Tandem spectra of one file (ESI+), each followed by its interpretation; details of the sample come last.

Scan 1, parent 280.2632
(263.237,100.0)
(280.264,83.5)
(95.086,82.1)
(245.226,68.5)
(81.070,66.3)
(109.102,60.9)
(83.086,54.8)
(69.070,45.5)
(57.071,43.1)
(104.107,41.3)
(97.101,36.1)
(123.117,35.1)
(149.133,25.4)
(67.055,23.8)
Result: Tentatively the lipid FA 18:2 amide (C18H33NO, [M+H]+). Retention 1359 s.
Annotated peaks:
280.264 C18H34NO+ precursor
263.237 C18H31O+ loss of NH3
245.226 C18H29+ loss of H2O + NH3
149.133 C11H17+ loss of C7H17NO
123.117 C9H15+ loss of C9H19NO
109.102 C8H13+ loss of C10H21NO
104.107 C5H14NO+ loss of C13H20
97.101 C7H13+ loss of C11H21NO
95.086 C7H11+ loss of C11H23NO
83.086 C6H11+ loss of C12H23NO
81.070 C6H9+ loss of C12H25NO
69.070 C5H9+
67.055 C5H7+
57.071 C4H9+

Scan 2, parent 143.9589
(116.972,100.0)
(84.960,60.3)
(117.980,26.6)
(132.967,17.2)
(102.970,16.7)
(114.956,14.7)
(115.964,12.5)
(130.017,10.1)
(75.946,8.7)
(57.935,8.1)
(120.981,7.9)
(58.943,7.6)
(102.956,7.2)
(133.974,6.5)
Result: Likely inorganic or metal-containing ion. Retention 1368 s.

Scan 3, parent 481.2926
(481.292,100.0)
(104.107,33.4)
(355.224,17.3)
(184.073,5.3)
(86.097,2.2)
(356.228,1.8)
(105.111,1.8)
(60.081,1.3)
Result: Ion formula C28H42NaO5+; adduct and structure open. This ion alone may not settle the call. Retention 1356 s.

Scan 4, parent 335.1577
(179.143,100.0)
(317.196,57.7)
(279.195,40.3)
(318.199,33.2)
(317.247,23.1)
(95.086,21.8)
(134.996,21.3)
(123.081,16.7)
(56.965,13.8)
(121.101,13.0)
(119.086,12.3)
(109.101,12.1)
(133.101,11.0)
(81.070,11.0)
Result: Fragments with one fitting formula: 133.101 C10H13+, 123.081 C8H11O+, 121.101 C9H13+, 119.086 C9H11+, 109.101 C8H13+, 95.086 C7H11+, 81.070 C6H9+. No formula scored well. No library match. Retention 1362 s.

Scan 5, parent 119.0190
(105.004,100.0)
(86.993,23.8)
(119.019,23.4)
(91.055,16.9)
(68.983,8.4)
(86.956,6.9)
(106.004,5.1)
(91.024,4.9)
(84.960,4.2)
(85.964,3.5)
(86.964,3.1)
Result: Reads as magnesium adduct ion (MgC2H7O4+). Retention 1357 s.

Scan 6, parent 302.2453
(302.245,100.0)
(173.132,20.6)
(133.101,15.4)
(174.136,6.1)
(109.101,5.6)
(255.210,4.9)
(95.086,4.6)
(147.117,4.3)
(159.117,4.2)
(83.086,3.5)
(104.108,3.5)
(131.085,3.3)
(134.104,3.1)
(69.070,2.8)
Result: Ion formula C18H33NNaO+; adduct and structure open. Likely class: Fatty Acyls. This ion alone may not settle the call. Retention 1360 s.
Annotated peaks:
302.245 C18H33NNaO+ precursor
159.117 C12H15+ loss of C6H18NNaO
147.117 C11H15+ loss of C7H18NNaO
133.101 C10H13+ loss of C8H20NNaO
131.085 C10H11+ loss of C8H22NNaO
109.101 C8H13+ loss of C10H20NNaO
104.108 C5H14NO+ loss of C13H19Na
95.086 C7H11+
83.086 C6H11+
69.070 C5H9+

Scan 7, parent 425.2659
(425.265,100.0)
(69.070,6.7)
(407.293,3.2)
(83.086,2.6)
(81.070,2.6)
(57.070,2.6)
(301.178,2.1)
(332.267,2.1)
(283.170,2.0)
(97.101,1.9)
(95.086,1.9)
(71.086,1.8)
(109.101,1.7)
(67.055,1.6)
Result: Tentative composition C25H38NaO4+. This ion alone may not settle the call. Retention 1363 s.
Annotated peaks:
425.265 C25H38NaO4+ precursor
301.178 C17H26NaO3+ loss of C8H12O
283.170 C19H23O2+ loss of C6H15NaO2
109.101 C8H13+
97.101 C7H13+
95.086 C7H11+
83.086 C6H11+
81.070 C6H9+
71.086 C5H11+
69.070 C5H9+
67.055 C5H7+
57.070 C4H9+

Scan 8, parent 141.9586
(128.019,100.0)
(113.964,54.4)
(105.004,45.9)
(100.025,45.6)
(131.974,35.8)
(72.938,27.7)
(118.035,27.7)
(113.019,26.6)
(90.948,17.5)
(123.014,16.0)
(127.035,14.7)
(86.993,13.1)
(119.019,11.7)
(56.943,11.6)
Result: Reads as iron adduct ion (FeC3H4NO2+). Retention 1357 s.

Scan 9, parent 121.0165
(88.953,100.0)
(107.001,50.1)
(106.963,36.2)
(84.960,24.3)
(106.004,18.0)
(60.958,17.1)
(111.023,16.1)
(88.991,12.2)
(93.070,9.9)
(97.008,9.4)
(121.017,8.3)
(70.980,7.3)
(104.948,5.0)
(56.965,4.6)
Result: Mass differences fit CH4O to 88.991. No formula scored well. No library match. Retention 1354 s.

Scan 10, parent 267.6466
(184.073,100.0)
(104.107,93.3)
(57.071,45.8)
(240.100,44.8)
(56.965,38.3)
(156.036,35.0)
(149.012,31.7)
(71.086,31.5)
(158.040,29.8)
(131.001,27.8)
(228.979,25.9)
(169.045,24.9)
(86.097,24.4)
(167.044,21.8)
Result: Fragments with one fitting formula: 57.071 C4H9+. No formula scored well. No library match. Retention 1356 s.

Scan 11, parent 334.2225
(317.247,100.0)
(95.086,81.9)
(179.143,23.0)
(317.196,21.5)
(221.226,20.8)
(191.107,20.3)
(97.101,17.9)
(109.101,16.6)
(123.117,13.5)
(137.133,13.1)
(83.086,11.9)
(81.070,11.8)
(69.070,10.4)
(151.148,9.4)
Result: Mass differences fit NH3 to 317.196. Fragments with one fitting formula: 151.148 C11H19+, 137.133 C10H17+, 123.117 C9H15+, 109.101 C8H13+, 97.101 C7H13+, 95.086 C7H11+, 83.086 C6H11+, 81.070 C6H9+, 69.070 C5H9+. No formula scored well. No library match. Retention 1364 s.

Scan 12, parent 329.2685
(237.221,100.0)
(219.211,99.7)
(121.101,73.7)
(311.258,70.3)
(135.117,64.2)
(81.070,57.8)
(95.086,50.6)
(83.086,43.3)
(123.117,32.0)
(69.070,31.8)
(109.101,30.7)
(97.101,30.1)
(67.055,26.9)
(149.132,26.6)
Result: Probably MG 16:1, C19H36O4, as [M+H]+. Retention 1356 s.
Annotated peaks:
311.258 C19H35O3+ loss of H2O
237.221 C16H29O+ loss of C3H8O3
219.211 C16H27+ loss of C3H10O4
149.132 C11H17+ loss of C8H20O4
135.117 C10H15+ loss of C9H22O4
123.117 C9H15+
121.101 C9H13+
109.101 C8H13+
97.101 C7H13+
95.086 C7H11+
83.086 C6H11+
81.070 C6H9+
69.070 C5H9+
67.055 C5H7+

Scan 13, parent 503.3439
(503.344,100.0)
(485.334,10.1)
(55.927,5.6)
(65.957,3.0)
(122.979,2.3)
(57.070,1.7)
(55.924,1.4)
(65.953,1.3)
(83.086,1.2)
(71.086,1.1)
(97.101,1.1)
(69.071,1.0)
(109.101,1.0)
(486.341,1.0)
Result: Mass differences fit H2O to 485.334. Fragments with one fitting formula: 109.101 C8H13+, 97.101 C7H13+, 83.086 C6H11+, 71.086 C5H11+, 69.071 C5H9+, 57.070 C4H9+. No formula scored well. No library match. Retention 1352 s.

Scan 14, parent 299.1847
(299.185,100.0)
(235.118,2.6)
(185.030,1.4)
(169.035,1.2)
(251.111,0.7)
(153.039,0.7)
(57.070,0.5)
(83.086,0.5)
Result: Fragments with one fitting formula: 83.086 C6H11+, 57.070 C4H9+. No formula scored well. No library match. Retention 1354 s.

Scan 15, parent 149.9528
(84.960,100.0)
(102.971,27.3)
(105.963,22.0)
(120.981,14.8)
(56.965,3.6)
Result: Likely inorganic or metal-containing ion. Retention 1352 s.

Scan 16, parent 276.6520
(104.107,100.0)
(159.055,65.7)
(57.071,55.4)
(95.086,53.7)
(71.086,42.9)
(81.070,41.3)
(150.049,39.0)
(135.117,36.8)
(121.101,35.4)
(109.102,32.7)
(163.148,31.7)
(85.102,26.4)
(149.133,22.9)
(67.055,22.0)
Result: Fragments with one fitting formula: 71.086 C5H11+, 67.055 C5H7+, 57.071 C4H9+. No formula scored well. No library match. Retention 1357 s.

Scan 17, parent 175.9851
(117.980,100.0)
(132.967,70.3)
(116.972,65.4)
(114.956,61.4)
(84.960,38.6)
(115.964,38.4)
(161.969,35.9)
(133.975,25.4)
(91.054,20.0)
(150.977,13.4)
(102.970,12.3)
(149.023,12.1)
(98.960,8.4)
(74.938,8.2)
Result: Likely inorganic or metal-containing ion. Retention 1354 s.

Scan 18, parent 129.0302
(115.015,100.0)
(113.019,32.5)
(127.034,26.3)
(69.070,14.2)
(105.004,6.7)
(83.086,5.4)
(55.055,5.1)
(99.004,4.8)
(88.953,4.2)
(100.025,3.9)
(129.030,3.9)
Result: No formula scored well. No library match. Retention 1362 s.

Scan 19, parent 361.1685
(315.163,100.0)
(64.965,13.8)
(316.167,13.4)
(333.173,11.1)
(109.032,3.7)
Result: Mass differences fit CH2O2 to 315.163. Candidate ion formulas, none certain: C20H26ClN2O2+ (53% of fragment height); C17H29O6S+ (63% of fragment height). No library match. Retention 1354 s.

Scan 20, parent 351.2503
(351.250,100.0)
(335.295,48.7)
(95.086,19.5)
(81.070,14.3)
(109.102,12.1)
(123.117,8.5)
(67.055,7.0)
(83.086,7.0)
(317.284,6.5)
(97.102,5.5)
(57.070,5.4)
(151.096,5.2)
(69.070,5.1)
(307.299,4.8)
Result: Ion formula C19H36NaO4+; adduct and structure open. Likely class: Glycerolipids. This ion alone may not settle the call. Retention 1357 s.
Annotated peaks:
351.250 C19H36NaO4+ precursor
151.096 C6H15O4+
123.117 C9H15+
109.102 C8H13+
97.102 C7H13+
95.086 C7H11+
83.086 C6H11+
81.070 C6H9+
69.070 C5H9+
67.055 C5H7+
57.070 C4H9+

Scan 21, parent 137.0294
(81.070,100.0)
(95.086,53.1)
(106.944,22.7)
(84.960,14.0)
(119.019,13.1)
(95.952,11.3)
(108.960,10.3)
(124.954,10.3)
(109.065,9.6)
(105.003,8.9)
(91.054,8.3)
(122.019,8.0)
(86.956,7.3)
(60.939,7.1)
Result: Mass differences fit H2O to 119.019. Fragments with one fitting formula: 91.054 C7H7+. No formula scored well. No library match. Retention 1361 s.

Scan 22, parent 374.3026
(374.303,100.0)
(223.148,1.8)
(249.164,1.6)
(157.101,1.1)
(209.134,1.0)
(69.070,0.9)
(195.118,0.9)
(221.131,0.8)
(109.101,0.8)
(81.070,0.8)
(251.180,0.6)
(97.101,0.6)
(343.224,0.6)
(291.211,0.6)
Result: Tentative composition C22H41NNaO2+. This ion alone may not settle the call. Retention 1351 s.

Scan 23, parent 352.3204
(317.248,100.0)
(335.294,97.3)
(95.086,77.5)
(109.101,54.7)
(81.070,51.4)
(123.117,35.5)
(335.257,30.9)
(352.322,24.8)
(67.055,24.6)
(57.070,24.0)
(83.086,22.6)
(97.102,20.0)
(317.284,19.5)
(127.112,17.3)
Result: Ion formula C22H42NO2+; adduct and structure open. Retention 1364 s.
Annotated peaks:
352.322 C22H42NO2+ precursor
335.294 C22H39O2+ loss of NH3
317.284 C22H37O+ loss of H2O + NH3
127.112 C8H15O+
123.117 C9H15+
109.101 C8H13+
97.102 C7H13+
95.086 C7H11+
83.086 C6H11+
81.070 C6H9+
67.055 C5H7+
57.070 C4H9+

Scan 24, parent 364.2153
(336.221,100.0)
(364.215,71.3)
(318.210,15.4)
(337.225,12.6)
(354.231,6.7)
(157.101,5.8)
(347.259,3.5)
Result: Mass differences fit CO to 336.221, CH2O2 to 318.210. Candidate ion formulas, none certain: C17H34NO5S+ (57% of fragment height). Top candidate: [M+H]+ of C17H33NO5S. Assuming C17H34NO5S+: assigned ions: 336.221 C16H34NO4S+, 318.210 C16H32NO3S+, 157.101 C12H13+. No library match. Retention 1362 s.

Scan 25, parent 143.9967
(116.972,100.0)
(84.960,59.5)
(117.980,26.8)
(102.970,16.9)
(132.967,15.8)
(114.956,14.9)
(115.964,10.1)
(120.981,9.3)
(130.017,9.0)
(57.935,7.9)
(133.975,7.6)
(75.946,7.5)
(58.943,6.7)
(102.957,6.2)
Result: Likely inorganic or metal-containing ion. Retention 1363 s.

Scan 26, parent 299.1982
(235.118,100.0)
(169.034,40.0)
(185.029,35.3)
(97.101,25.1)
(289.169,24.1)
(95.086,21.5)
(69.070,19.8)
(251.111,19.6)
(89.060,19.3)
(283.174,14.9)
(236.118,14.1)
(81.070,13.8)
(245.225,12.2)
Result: Ion formula C18H28NaO2+; adduct and structure open. This ion alone may not settle the call. Retention 1353 s.

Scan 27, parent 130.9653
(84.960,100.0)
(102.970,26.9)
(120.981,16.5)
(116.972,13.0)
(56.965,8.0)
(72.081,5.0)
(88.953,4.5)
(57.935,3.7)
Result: Likely inorganic or metal-containing ion. Retention 1360 s.

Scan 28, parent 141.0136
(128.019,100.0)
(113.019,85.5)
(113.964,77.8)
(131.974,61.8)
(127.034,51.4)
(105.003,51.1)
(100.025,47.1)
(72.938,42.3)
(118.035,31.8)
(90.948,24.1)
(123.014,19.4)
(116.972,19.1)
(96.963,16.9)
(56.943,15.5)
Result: Mass differences fit CO to 113.019. No formula scored well. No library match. Retention 1362 s.

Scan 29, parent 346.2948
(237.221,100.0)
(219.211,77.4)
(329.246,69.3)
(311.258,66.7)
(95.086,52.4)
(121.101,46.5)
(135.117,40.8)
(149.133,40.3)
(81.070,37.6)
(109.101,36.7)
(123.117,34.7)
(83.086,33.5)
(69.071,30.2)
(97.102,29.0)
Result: Ion C19H40NO4+, likely [M+NH4]+ of C19H36O4; structure open. Retention 1357 s.
Annotated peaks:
311.258 C19H35O3+ loss of H2O + NH3
237.221 C16H29O+ loss of C3H11NO3
219.211 C16H27+ loss of C3H13NO4
149.133 C11H17+ loss of C8H23NO4
135.117 C10H15+
123.117 C9H15+
121.101 C9H13+
109.101 C8H13+
97.102 C7H13+
95.086 C7H11+
83.086 C6H11+
81.070 C6H9+
69.071 C5H9+

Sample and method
Source: Pavona decussata
Acquired on: ThermoTM Q-ExactiveTM mass spectrometer
Preparation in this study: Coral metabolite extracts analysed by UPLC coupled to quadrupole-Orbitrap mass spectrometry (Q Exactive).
Material: coral
Study: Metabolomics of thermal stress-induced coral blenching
